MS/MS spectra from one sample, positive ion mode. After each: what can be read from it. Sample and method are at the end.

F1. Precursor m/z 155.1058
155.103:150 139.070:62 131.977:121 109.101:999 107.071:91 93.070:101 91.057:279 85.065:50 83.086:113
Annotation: Ion C9H15O2+, likely [M+H]+ of C9H14O2; structure open. Estimated probability 0.87. Observed at 4.2 min.
Assigned peaks: 109.101 C8H13+ (loss of CH2O2); 93.070 C7H9+ (loss of C2H6O2); 85.065 C5H9O+ (loss of C4H6O); 83.086 C6H11+ (loss of C3H4O2)

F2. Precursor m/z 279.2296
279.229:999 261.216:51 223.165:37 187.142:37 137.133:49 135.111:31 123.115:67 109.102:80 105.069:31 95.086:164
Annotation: Tentative composition C18H31O2+. Estimated probability 0.86. Observed at 4.8 min.
Assigned peaks: 279.229 C18H31O2+ precursor; 137.133 C10H17+; 109.102 C8H13+; 105.069 C8H9+; 95.086 C7H11+

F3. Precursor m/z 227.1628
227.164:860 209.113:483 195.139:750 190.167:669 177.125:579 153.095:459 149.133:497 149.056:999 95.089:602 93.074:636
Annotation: Tentative composition C13H23O3+. A better scan would help confirm this. Some main peaks are unassigned, so the spectrum may be mixed. Observed at 4.7 min.

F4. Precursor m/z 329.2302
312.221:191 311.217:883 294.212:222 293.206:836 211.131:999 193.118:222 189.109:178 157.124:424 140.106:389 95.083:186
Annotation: Composition C18H33O5+; not identified further. A better scan would help confirm this. Observed at 4.4 min.

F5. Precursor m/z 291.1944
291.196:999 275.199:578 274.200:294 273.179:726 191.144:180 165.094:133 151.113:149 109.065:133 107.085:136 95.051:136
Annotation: Tentative composition C18H27O3+. A better scan would help confirm this. Observed at 4.5 min.

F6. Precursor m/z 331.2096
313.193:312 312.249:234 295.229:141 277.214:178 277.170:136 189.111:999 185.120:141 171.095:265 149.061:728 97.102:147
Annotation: Ion C17H31O6+, likely [M+H]+ of C17H30O6; structure open. A better scan would help confirm this. Estimated probability 0.91. Observed at 4.7 min.
Assigned peaks: 189.111 C9H17O4+; 149.061 C9H9O2+; 97.102 C7H13+

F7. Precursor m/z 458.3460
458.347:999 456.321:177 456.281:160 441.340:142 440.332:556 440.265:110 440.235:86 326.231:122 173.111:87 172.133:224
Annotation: Not annotated. Observed at 4.5 min.

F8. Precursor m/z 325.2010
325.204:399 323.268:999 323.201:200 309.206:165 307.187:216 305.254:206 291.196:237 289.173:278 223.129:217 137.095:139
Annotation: Composition C18H29O5+; not identified further. A better scan would help confirm this. Some main peaks are unassigned, so the spectrum may be mixed. Observed at 4.5 min.

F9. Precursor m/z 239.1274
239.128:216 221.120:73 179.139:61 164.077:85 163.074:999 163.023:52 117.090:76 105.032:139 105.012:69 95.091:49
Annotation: Ion C13H19O4+, likely [M+H]+ of C13H18O4; structure open. A better scan would help confirm this. Estimated probability 0.88. Observed at 4.6 min.
Ranked candidates for C13H18O4 [M+H]+: 1-(2-hydroxypropoxy)propan-2-yl benzoate, CC(O)COCC(C)OC(=O)c1ccccc1: 30%; 1-(1-hydroxypropan-2-yloxy)propan-2-yl benzoate, CC(CO)OCC(C)OC(=O)c1ccccc1: 7%; none of these: 63%
Assigned peaks: 239.128 C13H19O4+ precursor; 163.074 C10H11O2+ (loss of C3H8O2); 117.090 C6H13O2+; 105.032 C7H5O+

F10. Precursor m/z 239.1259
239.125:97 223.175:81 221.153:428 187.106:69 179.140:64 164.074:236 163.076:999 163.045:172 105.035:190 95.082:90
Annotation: Tentative composition C13H19O4+. Estimated probability 0.54. Observed at 4.7 min.
Ranked candidates for C13H18O4 [M+H]+: 1-(2-hydroxypropoxy)propan-2-yl benzoate, CC(O)COCC(C)OC(=O)c1ccccc1: 7%; 1-(1-hydroxypropan-2-yloxy)propan-2-yl benzoate, CC(CO)OCC(C)OC(=O)c1ccccc1: 3%; none of these: 90%
Assigned peaks: 163.076 C10H11O2+ (loss of C3H8O2); 105.035 C7H5O+

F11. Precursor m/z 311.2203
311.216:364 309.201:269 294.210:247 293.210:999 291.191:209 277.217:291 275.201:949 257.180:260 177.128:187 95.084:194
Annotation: Ion C18H31O4+, likely [M+H]+ of C18H30O4; structure open. Estimated probability 0.73. Observed at 4.3 min.
Assigned peaks: 293.210 C18H29O3+ (loss of H2O); 275.201 C18H27O2+ (loss of 2 H2O); 177.128 C12H17O+; 95.084 C7H11+

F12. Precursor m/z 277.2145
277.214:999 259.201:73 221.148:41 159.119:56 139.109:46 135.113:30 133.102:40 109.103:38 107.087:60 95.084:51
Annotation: Composition C18H29O2+; not identified further. A better scan would help confirm this. Observed at 4.6 min.

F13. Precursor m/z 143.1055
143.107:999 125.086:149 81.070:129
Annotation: Composition C8H15O2+; not identified further. A better scan would help confirm this. Observed at 4.5 min.

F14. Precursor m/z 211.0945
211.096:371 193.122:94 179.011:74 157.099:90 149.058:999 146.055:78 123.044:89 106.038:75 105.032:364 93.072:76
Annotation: Composition C11H15O4+; not identified further. A better scan would help confirm this. Some main peaks are unassigned, so the spectrum may be mixed. Observed at 4.3 min.

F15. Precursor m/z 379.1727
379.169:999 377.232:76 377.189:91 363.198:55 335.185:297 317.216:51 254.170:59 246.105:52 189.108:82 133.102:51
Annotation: Neutral losses: CO2 to 335.185. Observed at 4.4 min.

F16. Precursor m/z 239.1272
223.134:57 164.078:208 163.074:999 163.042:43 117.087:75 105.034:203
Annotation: Ion C13H19O4+, likely [M+H]+ of C13H18O4; structure open. Likely class: Benzene and substituted derivatives. A better scan would help confirm this. Estimated probability 0.93. Observed at 4.6 min.
Ranked candidates for C13H18O4 [M+H]+: 1-(2-hydroxypropoxy)propan-2-yl benzoate, CC(O)COCC(C)OC(=O)c1ccccc1: 17%; 1-(1-hydroxypropan-2-yloxy)propan-2-yl benzoate, CC(CO)OCC(C)OC(=O)c1ccccc1: 8%; 2-(2-hydroxypropoxy)propyl benzoate, CC(O)COC(C)COC(=O)c1ccccc1: 8%; 3-(3-hydroxypropoxy)propyl benzoate, O=C(OCCCOCCCO)c1ccccc1: 5%; 2-(1-hydroxypropan-2-yloxy)propyl benzoate, CC(CO)OC(C)COC(=O)c1ccccc1: 4%; none of these: 58%
Assigned peaks: 163.074 C10H11O2+ (loss of C3H8O2); 105.034 C7H5O+

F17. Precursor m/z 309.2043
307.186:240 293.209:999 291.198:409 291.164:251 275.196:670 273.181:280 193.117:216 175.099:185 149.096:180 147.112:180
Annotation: Tentative composition C18H29O4+. A better scan would help confirm this. Observed at 4.5 min.

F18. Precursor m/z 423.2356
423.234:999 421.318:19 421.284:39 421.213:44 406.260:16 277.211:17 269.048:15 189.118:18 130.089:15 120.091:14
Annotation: Tentative composition C21H36NaO7+. Another ion of the same compound would help confirm this. Observed at 4.5 min.

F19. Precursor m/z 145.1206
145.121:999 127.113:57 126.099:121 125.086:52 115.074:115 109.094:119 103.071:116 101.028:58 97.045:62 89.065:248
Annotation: Tentative composition C8H17O2+. A better scan would help confirm this. Observed at 4.6 min.

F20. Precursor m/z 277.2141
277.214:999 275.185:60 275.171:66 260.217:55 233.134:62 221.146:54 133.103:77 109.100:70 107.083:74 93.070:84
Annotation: Tentative composition C18H29O2+. A better scan would help confirm this. Observed at 4.4 min.

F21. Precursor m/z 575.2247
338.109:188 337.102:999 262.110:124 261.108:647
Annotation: Tentative composition C31H36NaO9+. Estimated probability 0.60. Observed at 4.1 min.
Assigned peaks: 337.102 C18H18NaO5+; 261.108 C13H18NaO4+

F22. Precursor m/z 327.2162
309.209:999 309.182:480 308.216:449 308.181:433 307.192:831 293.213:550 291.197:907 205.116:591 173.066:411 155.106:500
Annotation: Tentative composition C18H31O5+. A better scan would help confirm this. Some main peaks are unassigned, so the spectrum may be mixed. Observed at 4.7 min.

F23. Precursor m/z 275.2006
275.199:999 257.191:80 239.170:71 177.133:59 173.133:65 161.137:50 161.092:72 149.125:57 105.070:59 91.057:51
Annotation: Tentative composition C18H27O2+. Observed at 4.9 min.

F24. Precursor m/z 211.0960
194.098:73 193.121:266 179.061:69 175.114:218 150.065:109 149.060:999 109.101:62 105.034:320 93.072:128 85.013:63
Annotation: Ion C11H15O4+, likely [M+H]+ of C11H14O4; structure open. Estimated probability 0.75. Observed at 4.3 min.
Assigned peaks: 149.060 C9H9O2+ (loss of C2H6O2); 109.101 C8H13+; 105.034 C7H5O+

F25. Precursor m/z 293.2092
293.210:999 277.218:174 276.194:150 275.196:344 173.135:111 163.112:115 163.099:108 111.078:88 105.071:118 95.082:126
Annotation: Composition C18H29O3+; not identified further. A better scan would help confirm this. Observed at 4.3 min.

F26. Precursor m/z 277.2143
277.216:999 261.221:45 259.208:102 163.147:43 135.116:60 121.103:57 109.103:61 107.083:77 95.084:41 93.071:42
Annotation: Composition C18H29O2+; not identified further. Observed at 4.6 min.

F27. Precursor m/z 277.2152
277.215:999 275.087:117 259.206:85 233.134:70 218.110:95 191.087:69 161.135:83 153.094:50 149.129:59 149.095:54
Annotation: Tentative composition C18H29O2+. A better scan would help confirm this. Observed at 4.2 min.

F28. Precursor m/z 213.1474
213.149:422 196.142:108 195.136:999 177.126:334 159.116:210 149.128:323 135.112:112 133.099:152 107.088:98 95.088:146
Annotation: Composition C12H21O3+; not identified further. A better scan would help confirm this. Observed at 4.1 min.

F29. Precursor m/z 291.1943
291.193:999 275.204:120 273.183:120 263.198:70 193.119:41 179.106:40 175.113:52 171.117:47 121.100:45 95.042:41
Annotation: Tentative composition C18H27O3+. Observed at 4.8 min.

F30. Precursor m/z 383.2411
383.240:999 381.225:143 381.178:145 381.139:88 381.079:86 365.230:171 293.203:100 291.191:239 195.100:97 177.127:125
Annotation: Tentative composition C21H35O6+. Another ion of the same compound would help confirm this. Observed at 4.5 min.

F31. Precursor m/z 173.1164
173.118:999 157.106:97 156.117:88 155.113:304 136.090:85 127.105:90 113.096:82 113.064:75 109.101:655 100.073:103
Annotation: Ion C9H17O3+, likely [M+H]+ of C9H16O3; structure open. Estimated probability 0.71. Observed at 4.2 min.
Ranked candidates for C9H16O3 [M+H]+: Hexacyclonate, O=C(O)CC1(CO)CCCCC1: 11%; none of these: 89%
Assigned peaks: 173.118 C9H17O3+ precursor; 113.096 C7H13O+ (loss of C2H4O2); 109.101 C8H13+ (loss of CH2O2 + H2O)

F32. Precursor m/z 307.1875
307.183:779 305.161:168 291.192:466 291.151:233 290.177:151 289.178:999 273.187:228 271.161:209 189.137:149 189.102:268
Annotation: Candidate ion formulas, none certain: C13H27N2O6+ 0.14. Neutral losses: H2O to 289.178. Observed at 4.7 min.

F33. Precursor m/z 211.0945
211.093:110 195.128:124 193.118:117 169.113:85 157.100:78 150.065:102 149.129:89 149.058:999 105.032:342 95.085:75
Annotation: [M+H]+ of C11H14O4, probably 2-(2-Hydroxyethoxy)ethyl benzoate, O=C(OCCOCCO)c1ccccc1. Likely class: Benzene and substituted derivatives. A better scan would help confirm this. Estimated probability 0.71. Observed at 4.2 min.
Ranked candidates for C11H14O4 [M+H]+: 2-(2-Hydroxyethoxy)ethyl benzoate, O=C(OCCOCCO)c1ccccc1: 71%; none of these: 29%
Assigned peaks: 149.058 C9H9O2+ (loss of C2H6O2); 105.032 C7H5O+ benzoyl; 95.085 C7H11+

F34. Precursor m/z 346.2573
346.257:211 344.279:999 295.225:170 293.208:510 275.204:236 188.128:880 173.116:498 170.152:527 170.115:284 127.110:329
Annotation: Tentative composition C18H36NO5+. A better scan would help confirm this. Observed at 4.2 min.

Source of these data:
Organism or sample type: Homo sapiens
Mass spectrometer: maXis
Run details: extract: 80% methanol; material: skin swab; method: reverse phase C18, positive ESI, maXis II; clinical group: deceased; treatment: decomposition of donor body outdoors
Data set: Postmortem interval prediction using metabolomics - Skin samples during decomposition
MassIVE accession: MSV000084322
